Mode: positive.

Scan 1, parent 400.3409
strong (>30%): 283.261 [C18H35O2+] 400.344 [C23H46NO4+ (precursor)]
medium (5-30%): 111.080 [C7H11O+] 116.109 140.044 284.261
weak (<5%): 240.892 269.072 335.157 357.218 358.841 383.199
Result: Best ion formula, uncertain: C23H46NO4+. (p = 0.79). RT 6.4 min.

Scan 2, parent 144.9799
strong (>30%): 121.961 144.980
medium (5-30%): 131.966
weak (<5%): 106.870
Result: Reads as inorganic or metal-containing ion. A better scan would help confirm this. (p = 0.78). RT 6.5 min.

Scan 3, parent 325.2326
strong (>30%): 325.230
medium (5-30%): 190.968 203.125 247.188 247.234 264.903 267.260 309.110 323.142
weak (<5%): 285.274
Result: The ion is C17H34NaO4+. Another ion of the same compound would help confirm this. RT 6.5 min.

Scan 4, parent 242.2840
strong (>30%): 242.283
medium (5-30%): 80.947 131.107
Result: The ion is C16H36N+. A better scan would help confirm this. RT 6.5 min.

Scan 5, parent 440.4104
strong (>30%): 440.412 [C27H54NO3+ (precursor)]
medium (5-30%): 102.092 [C5H12NO+] 163.144 184.170 [C11H22NO+] 223.092 283.257 300.289 [C18H38NO2+] 339.230 340.317 [C21H42NO2+] 341.305 [C21H41O3+ (loss of C6H13N)] 341.330 394.883
weak (<5%): 303.798
Result: Ion C27H54NO3+, likely [M+H]+ of C27H53NO3; structure open. A better scan would help confirm this. (p = 0.80). RT 6.6 min.
Structure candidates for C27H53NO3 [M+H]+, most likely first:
CCCCCCCCCCCCCCCC(=O)OCCN1C(C)(C)CC(O)CC1(C)C (in silico) (0.18)
something else (0.82)

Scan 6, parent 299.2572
strong (>30%): 239.234 [C16H31O+ (loss of C2H4O2)] 299.253
medium (5-30%): 96.923 97.100 [C7H13+] 187.133 [C10H19O3+] 219.209 [C16H27+ (loss of C2H8O3)] 241.030 257.247 [C16H33O2+ (loss of C2H2O)] 264.243
weak (<5%): 240.232 242.001
Result: Best ion formula, uncertain: C18H35O3+. (p = 0.81). RT 6.7 min.
Structure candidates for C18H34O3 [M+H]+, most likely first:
3-oxohexadecyl acetate, CCCCCCCCCCCCCC(=O)CCOC(C)=O (0.12)
acetyl hexadecanoate, CCCCCCCCCCCCCCCC(=O)OC(C)=O (0.04)
something else (0.84)

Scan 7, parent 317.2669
strong (>30%): 299.256 [C18H35O3+ (loss of H2O)]
medium (5-30%): 81.070 [C6H9+] 83.084 [C6H11+] 95.083 97.102 [C7H13+] 109.099 [C8H13+] 111.115 [C8H15+] 123.115 [C9H15+] 124.121 125.133 [C9H17+] 137.127 151.146 [C11H19+] 207.210 [C15H27+] 225.218 243.231 [C15H31O2+ (loss of C3H6O2)] 300.259
weak (<5%): 75.041 226.224
Result: Likely the lipid MG 15:0 (C18H36O4, [M+H]+). (p = 0.80). RT 6.7 min.

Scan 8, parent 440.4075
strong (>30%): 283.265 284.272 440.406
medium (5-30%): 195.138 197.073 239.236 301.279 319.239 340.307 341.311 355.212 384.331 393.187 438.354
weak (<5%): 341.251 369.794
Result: Best ion formula, uncertain: C27H54NO3+. A better scan would help confirm this. RT 6.7 min.

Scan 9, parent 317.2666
strong (>30%): 299.256 [C18H35O3+ (loss of H2O)]
medium (5-30%): 83.086 [C6H11+] 95.084 [C7H11+] 97.100 [C7H13+] 109.101 [C8H13+] 111.115 [C8H15+] 123.117 [C9H15+] 125.130 137.132 [C10H17+] 151.146 [C11H19+] 207.212 [C15H27+] 208.216 225.222 [C15H29O+ (loss of C3H8O3)] 300.258 317.266 [C18H37O4+ (precursor)]
weak (<5%): 209.227 243.217 244.201
Result: Likely the lipid MG 15:0 (C18H36O4, [M+H]+). (p = 0.79). RT 6.7 min.

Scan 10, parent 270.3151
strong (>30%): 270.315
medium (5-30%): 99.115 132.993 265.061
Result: The ion is C18H40N+. RT 6.7 min.

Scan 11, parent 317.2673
strong (>30%): 299.259 [C18H35O3+ (loss of H2O)]
medium (5-30%): 81.072 83.083 95.086 [C7H11+] 97.101 [C7H13+] 98.102 109.100 [C8H13+] 111.115 [C8H15+] 123.115 [C9H15+] 125.132 [C9H17+] 137.130 [C10H17+] 151.146 [C11H19+] 207.211 [C15H27+] 225.220 [C15H29O+ (loss of C3H8O3)] 243.232 [C15H31O2+ (loss of C3H6O2)] 300.262 301.267
weak (<5%): 75.045 82.070 85.085 89.057 110.103 122.043 138.136 166.161 226.229
Result: Likely the lipid MG 15:0 (C18H36O4, [M+H]+). (p = 0.78). RT 6.8 min.

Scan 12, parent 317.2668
strong (>30%): 299.255 [C18H35O3+ (loss of H2O)]
medium (5-30%): 95.083 97.102 [C7H13+] 109.098 111.115 [C8H15+] 123.117 [C9H15+] 125.125 127.143 137.131 [C10H17+] 151.146 [C11H19+] 207.208 [C15H27+] 225.219 [C15H29O+ (loss of C3H8O3)] 243.232 [C15H31O2+ (loss of C3H6O2)] 300.267 317.265 [C18H37O4+ (precursor)]
weak (<5%): 93.071 113.129 127.111 [C8H15O+] 165.158 166.169 261.228
Result: Likely the lipid MG 15:0 (C18H36O4, [M+H]+). (p = 0.78). RT 6.8 min.

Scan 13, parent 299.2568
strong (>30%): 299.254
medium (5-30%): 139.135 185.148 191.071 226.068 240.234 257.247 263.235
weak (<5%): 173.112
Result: Best ion formula, uncertain: C18H35O3+. RT 6.8 min.

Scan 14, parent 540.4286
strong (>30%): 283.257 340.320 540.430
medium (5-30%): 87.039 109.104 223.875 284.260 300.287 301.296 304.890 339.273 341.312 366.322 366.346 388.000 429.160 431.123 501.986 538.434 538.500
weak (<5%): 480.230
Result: Best ion formula, uncertain: C31H58NO6+. A better scan would help confirm this. RT 6.8 min.

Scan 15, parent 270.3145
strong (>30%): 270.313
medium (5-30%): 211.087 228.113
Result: The ion is C18H40N+. A better scan would help confirm this. RT 6.8 min.

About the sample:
Organism or sample type: Staphylococcus aureus
MS platform: maXis
Study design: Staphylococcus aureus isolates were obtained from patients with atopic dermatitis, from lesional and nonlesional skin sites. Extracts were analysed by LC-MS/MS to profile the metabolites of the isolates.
Sample metadata: clinical group: atopic dermatitis; extract: ethyl acetate/methanol 50/50, SPE Oasis HLB; material: bacterial isolate extract
Title: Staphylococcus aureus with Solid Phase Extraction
Keywords: metabolomics, LC-MS
